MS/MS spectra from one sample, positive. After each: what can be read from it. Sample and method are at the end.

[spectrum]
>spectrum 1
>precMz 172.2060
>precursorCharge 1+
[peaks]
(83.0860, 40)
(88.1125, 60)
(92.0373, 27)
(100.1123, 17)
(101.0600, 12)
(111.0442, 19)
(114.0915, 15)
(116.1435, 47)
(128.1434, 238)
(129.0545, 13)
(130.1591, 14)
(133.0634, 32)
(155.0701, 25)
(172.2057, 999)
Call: Likely formula C11H25N ([M+H]+, ion C11H26N+). tR 10.8 min.
Peaks: 172.2057 C11H26N+ (precursor); 130.1591 C8H20N+ (C3H6 lost); 128.1434 C8H18N+ (C3H8 lost); 116.1435 C7H18N+ (C4H8 lost); 100.1123 C6H14N+ (C5H12 lost); 88.1125 C5H14N+ (C6H12 lost); 83.0860 C6H11+ (C5H15N lost)

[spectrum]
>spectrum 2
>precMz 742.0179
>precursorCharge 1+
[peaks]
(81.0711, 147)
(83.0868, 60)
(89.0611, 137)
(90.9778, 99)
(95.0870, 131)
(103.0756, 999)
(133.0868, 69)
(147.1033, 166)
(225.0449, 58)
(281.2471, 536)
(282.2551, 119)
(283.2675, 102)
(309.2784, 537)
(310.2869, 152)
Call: Fragments with one fitting formula: 95.0870 C7H11+, 89.0611 C4H9O2+, 83.0868 C6H11+, 81.0711 C6H9+. No formula scored well. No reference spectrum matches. tR 10.8 min.

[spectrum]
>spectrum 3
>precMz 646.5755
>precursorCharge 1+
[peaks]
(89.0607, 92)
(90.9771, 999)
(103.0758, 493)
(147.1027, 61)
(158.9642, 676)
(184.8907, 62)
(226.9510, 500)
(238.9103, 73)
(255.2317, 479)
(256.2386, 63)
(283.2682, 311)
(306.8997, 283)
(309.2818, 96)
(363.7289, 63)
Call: Reads as inorganic or metal-containing ion. This scan alone may not settle the call. tR 10.8 min.

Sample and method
Organism or sample type: Homo sapiens
Mass spectrometer: Q Exactive
Study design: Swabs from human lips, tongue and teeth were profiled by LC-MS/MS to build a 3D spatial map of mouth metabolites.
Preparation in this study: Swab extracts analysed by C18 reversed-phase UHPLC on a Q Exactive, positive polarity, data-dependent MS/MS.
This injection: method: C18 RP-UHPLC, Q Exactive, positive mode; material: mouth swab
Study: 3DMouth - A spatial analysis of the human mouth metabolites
